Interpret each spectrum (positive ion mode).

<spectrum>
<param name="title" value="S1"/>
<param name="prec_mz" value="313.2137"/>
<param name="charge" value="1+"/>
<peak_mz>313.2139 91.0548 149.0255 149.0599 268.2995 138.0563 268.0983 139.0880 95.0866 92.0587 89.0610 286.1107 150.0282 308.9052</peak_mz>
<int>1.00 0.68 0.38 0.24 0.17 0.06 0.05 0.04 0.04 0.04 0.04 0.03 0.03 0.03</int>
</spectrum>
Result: Ion C19H30NaO2+, likely [M+Na]+ of C19H30O2; structure open. This ion alone may not settle the call. Retention time: 410 s.
Fragment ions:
91.0548 C7H7+
95.0866 C7H11+
149.0599 C9H9O2+
313.2139 C19H30NaO2+ (precursor)

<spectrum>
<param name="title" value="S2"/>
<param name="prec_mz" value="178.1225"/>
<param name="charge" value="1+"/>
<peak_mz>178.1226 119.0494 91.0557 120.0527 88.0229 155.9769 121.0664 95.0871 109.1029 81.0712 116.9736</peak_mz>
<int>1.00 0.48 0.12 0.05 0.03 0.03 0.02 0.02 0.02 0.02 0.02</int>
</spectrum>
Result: Ion formula C11H16NO+; adduct and structure open. A better scan would help confirm this. Retention time: 413 s.
Fragment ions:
91.0557 C7H7+ (loss of C4H9NO)
95.0871 C7H11+ (loss of C4H5NO)
109.1029 C8H13+ (loss of C3H3NO)
119.0494 C8H7O+ (loss of C3H9N)
121.0664 C8H9O+ (loss of C3H7N)
178.1226 C11H16NO+ (precursor)

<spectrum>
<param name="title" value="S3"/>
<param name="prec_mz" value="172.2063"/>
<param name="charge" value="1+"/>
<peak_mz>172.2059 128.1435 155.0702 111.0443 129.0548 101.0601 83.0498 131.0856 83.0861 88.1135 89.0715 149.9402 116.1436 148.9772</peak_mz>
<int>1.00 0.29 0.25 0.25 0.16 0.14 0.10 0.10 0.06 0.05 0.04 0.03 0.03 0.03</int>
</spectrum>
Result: Tentative composition C11H26N+. The call may need more than this one scan. Retention time: 414 s.

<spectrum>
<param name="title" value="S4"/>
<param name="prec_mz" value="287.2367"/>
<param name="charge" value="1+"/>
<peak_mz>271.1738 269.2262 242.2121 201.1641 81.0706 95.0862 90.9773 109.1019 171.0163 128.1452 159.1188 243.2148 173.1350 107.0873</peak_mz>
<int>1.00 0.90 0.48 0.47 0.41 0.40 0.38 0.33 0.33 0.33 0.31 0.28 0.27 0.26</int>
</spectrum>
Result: Mass differences fit H2O to 269.2262. Small ions: 109.1019 C8H13+, 95.0862 C7H11+, 81.0706 C6H9+. Retention time: 414 s.

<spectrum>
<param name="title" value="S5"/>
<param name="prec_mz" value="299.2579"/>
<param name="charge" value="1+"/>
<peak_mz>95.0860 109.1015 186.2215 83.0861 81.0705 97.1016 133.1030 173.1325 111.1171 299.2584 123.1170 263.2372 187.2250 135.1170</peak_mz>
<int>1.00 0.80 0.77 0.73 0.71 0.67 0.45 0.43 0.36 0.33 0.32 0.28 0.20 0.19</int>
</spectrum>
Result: Ion C18H35O3+, likely [M+H]+ of C18H34O3; structure open. Retention time: 415 s.
Fragment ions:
81.0705 C6H9+
83.0861 C6H11+
95.0860 C7H11+
97.1016 C7H13+
109.1015 C8H13+
111.1171 C8H15+
123.1170 C9H15+
133.1030 C10H13+
135.1170 C10H15+
263.2372 C18H31O+ (loss of 2 H2O)
299.2584 C18H35O3+ (precursor)
Candidates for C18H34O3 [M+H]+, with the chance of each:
FA 18:1+1O, CCCCCCCCC1OC1CCCCCCCC(=O)O: 0.10
something else: 0.90

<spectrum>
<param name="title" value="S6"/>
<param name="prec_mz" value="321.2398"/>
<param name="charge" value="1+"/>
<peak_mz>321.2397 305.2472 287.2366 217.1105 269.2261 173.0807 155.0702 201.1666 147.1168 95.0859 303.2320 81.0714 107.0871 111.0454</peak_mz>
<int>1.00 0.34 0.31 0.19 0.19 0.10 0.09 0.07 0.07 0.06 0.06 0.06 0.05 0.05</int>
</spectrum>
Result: Tentative composition C18H34NaO3+. Retention time: 415 s.

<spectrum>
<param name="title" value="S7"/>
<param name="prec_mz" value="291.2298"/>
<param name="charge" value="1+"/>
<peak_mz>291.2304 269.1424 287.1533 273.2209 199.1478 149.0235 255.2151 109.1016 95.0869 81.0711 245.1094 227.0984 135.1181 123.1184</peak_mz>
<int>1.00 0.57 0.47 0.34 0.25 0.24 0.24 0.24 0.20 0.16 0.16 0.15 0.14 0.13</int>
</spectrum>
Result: Mass differences fit H2O to 273.2209. Small ions: 123.1184 C9H15+, 109.1016 C8H13+, 95.0869 C7H11+, 81.0711 C6H9+. Retention time: 416 s.

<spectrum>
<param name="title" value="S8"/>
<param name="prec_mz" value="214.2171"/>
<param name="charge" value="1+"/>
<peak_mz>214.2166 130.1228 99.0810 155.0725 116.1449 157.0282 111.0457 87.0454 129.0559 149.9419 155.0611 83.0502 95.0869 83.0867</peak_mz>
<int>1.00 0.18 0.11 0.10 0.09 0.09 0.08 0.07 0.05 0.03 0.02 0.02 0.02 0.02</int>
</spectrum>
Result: Tentative composition C13H28NO+. A better scan would help confirm this. Retention time: 417 s.
Fragment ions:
83.0502 C5H7O+
83.0867 C6H11+
95.0869 C7H11+
99.0810 C6H11O+
116.1449 C7H18N+ (loss of C6H10O)
130.1228 C7H16NO+ (loss of C6H12)
214.2166 C13H28NO+ (precursor)

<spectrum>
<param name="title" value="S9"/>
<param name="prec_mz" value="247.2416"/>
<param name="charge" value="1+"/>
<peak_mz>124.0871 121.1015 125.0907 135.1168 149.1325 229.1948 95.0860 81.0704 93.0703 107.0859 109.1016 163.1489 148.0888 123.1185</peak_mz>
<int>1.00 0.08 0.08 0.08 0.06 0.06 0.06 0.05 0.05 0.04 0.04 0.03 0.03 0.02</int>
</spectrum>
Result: Ion formula C18H31+; adduct and structure open. A better scan would help confirm this. Some main peaks are unassigned, so the spectrum may be mixed. Retention time: 417 s.

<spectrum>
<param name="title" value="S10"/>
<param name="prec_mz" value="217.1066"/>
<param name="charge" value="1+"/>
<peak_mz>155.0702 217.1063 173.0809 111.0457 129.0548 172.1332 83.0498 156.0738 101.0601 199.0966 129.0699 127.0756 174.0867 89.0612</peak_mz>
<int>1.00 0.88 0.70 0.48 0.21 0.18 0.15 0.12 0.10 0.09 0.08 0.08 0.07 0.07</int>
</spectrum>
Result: [M+H]+ of C10H16O5; best candidate, uncertain: Lactone G (AA-DEG), O=C1CCCCC(=O)OCCOCCO1. Retention time: 419 s.
Fragment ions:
83.0498 C5H7O+
89.0612 C4H9O2+
101.0601 C5H9O2+
111.0457 C6H7O2+
127.0756 C7H11O2+ (loss of C3H6O3)
129.0548 C6H9O3+ (loss of C4H8O2)
155.0702 C8H11O3+ (loss of C2H6O2)
173.0809 C8H13O4+ (loss of C2H4O)
199.0966 C10H15O4+ (loss of H2O)
217.1063 C10H17O5+ (precursor)
Candidates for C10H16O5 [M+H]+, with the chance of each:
Lactone G (AA-DEG), O=C1CCCCC(=O)OCCOCCO1: 0.62
something else: 0.38

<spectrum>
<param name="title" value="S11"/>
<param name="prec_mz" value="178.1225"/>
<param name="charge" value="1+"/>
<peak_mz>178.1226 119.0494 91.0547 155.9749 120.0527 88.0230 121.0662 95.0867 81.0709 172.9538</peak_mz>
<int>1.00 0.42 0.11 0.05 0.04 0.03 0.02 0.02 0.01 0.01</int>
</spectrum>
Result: Ion formula C11H16NO+; adduct and structure open. A better scan would help confirm this. Retention time: 419 s.
Fragment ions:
91.0547 C7H7+ (loss of C4H9NO)
119.0494 C8H7O+ (loss of C3H9N)
121.0662 C8H9O+ (loss of C3H7N)
178.1226 C11H16NO+ (precursor)

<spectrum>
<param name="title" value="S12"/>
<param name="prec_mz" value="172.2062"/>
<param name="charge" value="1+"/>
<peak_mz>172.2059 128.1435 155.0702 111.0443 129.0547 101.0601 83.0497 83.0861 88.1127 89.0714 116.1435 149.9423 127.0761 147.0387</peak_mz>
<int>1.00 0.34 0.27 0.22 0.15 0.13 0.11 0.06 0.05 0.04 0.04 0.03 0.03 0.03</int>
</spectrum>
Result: Tentative composition C11H26N+. The call may need more than this one scan. Retention time: 421 s.

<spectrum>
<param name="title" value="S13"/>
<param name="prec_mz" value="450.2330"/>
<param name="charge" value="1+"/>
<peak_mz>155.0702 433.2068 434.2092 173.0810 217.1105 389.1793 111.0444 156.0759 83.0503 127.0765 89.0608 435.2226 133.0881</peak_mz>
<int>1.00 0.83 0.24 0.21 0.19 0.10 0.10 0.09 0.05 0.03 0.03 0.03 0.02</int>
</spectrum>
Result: Likely 1,4,7,14,17,20-hexaoxacyclohexacosane-8,13,21,26-tetrone, O=C1CCCCC(=O)OCCOCCOC(=O)CCCCC(=O)OCCOCCO1 (C20H32O10, [M+NH4]+). Retention time: 421 s.
Fragment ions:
83.0503 C5H7O+
111.0444 C6H7O2+
155.0702 C8H11O3+
173.0810 C8H13O4+
217.1105 C13H15NO2+•
433.2068 C20H33O10+ (loss of NH3)
Candidates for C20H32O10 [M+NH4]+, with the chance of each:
1,4,7,14,17,20-hexaoxacyclohexacosane-8,13,21,26-tetrone, O=C1CCCCC(=O)OCCOCCOC(=O)CCCCC(=O)OCCOCCO1: 0.74
something else: 0.26

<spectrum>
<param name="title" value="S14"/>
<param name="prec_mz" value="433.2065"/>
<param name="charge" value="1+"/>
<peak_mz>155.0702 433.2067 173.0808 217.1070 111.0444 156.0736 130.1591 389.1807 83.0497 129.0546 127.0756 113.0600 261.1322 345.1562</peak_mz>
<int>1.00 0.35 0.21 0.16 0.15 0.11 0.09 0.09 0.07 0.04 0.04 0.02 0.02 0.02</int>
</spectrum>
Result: [M+H]+ of C20H32O10; best candidate, uncertain: 1,4,7,14,17,20-hexaoxacyclohexacosane-8,13,21,26-tetrone, O=C1CCCCC(=O)OCCOCCOC(=O)CCCCC(=O)OCCOCCO1. Retention time: 422 s.
Fragment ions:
83.0497 C5H7O+
111.0444 C6H7O2+
129.0546 C6H9O3+
155.0702 C8H11O3+
173.0808 C8H13O4+
217.1070 C10H17O5+
389.1807 C18H29O9+ (loss of C2H4O)
433.2067 C20H33O10+ (precursor)
Candidates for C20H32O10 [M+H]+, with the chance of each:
1,4,7,14,17,20-hexaoxacyclohexacosane-8,13,21,26-tetrone, O=C1CCCCC(=O)OCCOCCOC(=O)CCCCC(=O)OCCOCCO1: 0.67
something else: 0.33

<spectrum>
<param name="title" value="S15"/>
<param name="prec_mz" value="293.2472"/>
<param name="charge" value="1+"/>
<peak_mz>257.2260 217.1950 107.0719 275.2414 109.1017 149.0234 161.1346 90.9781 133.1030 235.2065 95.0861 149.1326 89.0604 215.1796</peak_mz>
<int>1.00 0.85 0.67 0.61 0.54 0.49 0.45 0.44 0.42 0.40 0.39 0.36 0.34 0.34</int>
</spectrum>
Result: Mass differences fit 2 H2O to 257.2260. Small ions: 133.1030 C10H13+, 109.1017 C8H13+, 95.0861 C7H11+, 89.0604 C4H9O2+. Commonly read as 89.0604 (polyethylene glycol unit), though other structures fit. Retention time: 422 s.

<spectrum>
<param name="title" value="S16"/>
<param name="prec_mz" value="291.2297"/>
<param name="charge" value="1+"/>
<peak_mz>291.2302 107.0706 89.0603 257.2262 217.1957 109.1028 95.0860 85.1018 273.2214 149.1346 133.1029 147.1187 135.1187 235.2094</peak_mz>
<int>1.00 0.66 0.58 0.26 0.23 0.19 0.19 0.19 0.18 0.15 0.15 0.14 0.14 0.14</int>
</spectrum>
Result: Mass differences fit H2O to 273.2214. Small ions: 109.1028 C8H13+, 107.0706 C4H11O3+, 95.0860 C7H11+, 89.0603 C4H9O2+, 85.1018 C6H13+. Commonly read as 89.0603 (polyethylene glycol unit), though other structures fit. Retention time: 423 s.

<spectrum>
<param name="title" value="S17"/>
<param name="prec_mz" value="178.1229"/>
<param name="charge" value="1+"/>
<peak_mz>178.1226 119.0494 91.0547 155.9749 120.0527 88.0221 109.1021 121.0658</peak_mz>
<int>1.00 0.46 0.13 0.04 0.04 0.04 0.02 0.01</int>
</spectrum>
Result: Ion formula C11H16NO+; adduct and structure open. A better scan would help confirm this. Retention time: 425 s.
Fragment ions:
91.0547 C7H7+ (loss of C4H9NO)
119.0494 C8H7O+ (loss of C3H9N)
178.1226 C11H16NO+ (precursor)

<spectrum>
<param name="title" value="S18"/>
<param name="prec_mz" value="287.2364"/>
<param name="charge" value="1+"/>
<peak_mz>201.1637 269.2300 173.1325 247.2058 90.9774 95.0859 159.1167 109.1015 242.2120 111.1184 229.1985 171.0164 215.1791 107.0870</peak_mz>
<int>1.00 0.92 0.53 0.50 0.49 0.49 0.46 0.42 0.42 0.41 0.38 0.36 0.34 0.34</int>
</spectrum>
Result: Small ions: 111.1184 C8H15+, 109.1015 C8H13+, 107.0870 C8H11+, 95.0859 C7H11+. Retention time: 426 s.

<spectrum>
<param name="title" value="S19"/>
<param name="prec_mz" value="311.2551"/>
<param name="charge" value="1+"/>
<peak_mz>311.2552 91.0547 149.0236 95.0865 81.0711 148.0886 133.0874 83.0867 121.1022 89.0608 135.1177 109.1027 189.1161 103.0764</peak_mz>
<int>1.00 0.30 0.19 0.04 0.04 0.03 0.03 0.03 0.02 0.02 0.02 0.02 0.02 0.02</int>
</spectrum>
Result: Tentative composition C17H36NaO3+. Retention time: 426 s.

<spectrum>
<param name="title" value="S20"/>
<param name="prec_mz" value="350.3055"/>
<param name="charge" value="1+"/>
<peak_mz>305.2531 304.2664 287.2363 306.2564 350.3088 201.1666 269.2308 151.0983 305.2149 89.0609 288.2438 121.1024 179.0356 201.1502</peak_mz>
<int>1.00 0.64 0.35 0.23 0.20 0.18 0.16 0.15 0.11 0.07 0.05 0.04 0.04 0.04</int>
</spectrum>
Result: Tentative composition C22H40NO2+. A better scan would help confirm this. Retention time: 427 s.

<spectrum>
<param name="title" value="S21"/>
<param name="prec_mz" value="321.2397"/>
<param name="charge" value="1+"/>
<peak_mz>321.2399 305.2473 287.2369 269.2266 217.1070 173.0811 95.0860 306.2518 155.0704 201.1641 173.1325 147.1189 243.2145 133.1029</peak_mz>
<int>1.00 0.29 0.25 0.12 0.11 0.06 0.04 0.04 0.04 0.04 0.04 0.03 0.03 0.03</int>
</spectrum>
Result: Tentative composition C18H34NaO3+. Retention time: 427 s.

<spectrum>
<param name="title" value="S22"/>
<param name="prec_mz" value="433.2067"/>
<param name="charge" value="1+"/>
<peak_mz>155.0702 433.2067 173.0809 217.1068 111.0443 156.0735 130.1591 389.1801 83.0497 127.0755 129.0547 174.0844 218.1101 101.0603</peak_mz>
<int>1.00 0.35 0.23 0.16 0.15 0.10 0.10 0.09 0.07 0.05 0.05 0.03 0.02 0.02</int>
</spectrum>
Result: [M+H]+ of C20H32O10; best candidate, uncertain: 1,4,7,14,17,20-hexaoxacyclohexacosane-8,13,21,26-tetrone, O=C1CCCCC(=O)OCCOCCOC(=O)CCCCC(=O)OCCOCCO1. Retention time: 428 s.
Fragment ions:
83.0497 C5H7O+
111.0443 C6H7O2+
127.0755 C7H11O2+
129.0547 C6H9O3+
155.0702 C8H11O3+
173.0809 C8H13O4+
217.1068 C10H17O5+
389.1801 C18H29O9+ (loss of C2H4O)
433.2067 C20H33O10+ (precursor)
Candidates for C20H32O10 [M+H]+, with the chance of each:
1,4,7,14,17,20-hexaoxacyclohexacosane-8,13,21,26-tetrone, O=C1CCCCC(=O)OCCOCCOC(=O)CCCCC(=O)OCCOCCO1: 0.67
something else: 0.33

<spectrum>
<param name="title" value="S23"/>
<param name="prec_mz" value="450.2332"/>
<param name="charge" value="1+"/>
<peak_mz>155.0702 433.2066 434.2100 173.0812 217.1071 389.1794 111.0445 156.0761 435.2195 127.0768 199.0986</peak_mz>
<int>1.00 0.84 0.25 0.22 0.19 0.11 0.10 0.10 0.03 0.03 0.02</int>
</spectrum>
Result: Likely 1,4,7,14,17,20-hexaoxacyclohexacosane-8,13,21,26-tetrone, O=C1CCCCC(=O)OCCOCCOC(=O)CCCCC(=O)OCCOCCO1 (C20H32O10, [M+NH4]+). Retention time: 428 s.
Fragment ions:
111.0445 C6H7O2+
155.0702 C8H11O3+
173.0812 C8H13O4+
217.1071 C10H17O5+
389.1794 C18H29O9+ (loss of C2H7NO)
433.2066 C20H33O10+ (loss of NH3)
Candidates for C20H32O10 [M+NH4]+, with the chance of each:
1,4,7,14,17,20-hexaoxacyclohexacosane-8,13,21,26-tetrone, O=C1CCCCC(=O)OCCOCCOC(=O)CCCCC(=O)OCCOCCO1: 0.74
something else: 0.26

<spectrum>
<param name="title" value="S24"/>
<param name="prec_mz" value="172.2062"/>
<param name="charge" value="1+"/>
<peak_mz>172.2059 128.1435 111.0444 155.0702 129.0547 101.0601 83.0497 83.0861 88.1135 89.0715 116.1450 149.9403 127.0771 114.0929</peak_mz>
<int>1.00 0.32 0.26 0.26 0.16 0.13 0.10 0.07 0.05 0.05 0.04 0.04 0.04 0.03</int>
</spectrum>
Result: Tentative composition C11H26N+. The call may need more than this one scan. Retention time: 428 s.

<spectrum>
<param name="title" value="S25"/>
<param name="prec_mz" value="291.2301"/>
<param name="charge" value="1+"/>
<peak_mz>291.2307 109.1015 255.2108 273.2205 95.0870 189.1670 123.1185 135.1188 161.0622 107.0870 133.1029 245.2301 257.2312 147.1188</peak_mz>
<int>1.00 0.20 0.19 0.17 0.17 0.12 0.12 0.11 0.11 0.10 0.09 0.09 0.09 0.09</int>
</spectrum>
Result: Tentative composition C19H31O2+. Retention time: 429 s.
Fragment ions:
95.0870 C7H11+
107.0870 C8H11+
109.1015 C8H13+
123.1185 C9H15+
133.1029 C10H13+
255.2108 C19H27+ (loss of 2 H2O)
273.2205 C19H29O+ (loss of H2O)
291.2307 C19H31O2+ (precursor)

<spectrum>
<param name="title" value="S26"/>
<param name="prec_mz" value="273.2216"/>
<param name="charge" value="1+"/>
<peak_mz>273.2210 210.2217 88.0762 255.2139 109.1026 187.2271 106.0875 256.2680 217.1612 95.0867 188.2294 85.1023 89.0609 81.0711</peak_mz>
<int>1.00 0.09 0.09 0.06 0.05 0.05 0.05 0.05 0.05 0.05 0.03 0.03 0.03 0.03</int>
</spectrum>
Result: Tentative composition C19H29O+. Retention time: 430 s.

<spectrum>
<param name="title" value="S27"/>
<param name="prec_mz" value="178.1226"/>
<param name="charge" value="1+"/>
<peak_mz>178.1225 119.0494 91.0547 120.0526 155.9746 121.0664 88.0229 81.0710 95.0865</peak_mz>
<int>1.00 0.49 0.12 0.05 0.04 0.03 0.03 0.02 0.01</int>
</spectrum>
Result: Ion formula C11H16NO+; adduct and structure open. A better scan would help confirm this. Retention time: 431 s.
Fragment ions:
91.0547 C7H7+ (loss of C4H9NO)
119.0494 C8H7O+ (loss of C3H9N)
121.0664 C8H9O+ (loss of C3H7N)
178.1225 C11H16NO+ (precursor)

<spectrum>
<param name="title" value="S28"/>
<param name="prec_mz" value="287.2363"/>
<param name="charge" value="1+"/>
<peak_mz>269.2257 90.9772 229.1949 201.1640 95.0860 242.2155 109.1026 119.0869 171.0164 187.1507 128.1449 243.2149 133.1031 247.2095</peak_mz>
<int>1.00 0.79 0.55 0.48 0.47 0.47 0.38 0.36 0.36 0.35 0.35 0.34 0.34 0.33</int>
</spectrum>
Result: Mass differences fit H2O to 269.2257, CH3NO to 242.2155. Small ions: 128.1449 C8H18N+, 119.0869 C9H11+, 109.1026 C8H13+, 95.0860 C7H11+. Retention time: 432 s.

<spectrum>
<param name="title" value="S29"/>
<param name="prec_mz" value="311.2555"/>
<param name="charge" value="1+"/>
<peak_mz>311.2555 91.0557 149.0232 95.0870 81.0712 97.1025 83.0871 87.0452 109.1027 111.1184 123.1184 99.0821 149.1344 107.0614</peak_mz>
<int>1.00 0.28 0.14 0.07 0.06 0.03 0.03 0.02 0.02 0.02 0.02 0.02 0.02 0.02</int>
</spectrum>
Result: Tentative composition C17H36NaO3+. Retention time: 433 s.

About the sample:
Species: Homo sapiens
Mass spectrometer: Q Exactive
Preparation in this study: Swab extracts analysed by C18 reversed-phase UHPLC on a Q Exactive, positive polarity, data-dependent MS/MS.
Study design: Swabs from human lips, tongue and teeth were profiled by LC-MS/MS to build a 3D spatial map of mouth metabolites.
Material: mouth swab
Method: C18 RP-UHPLC, Q Exactive, positive mode
Study: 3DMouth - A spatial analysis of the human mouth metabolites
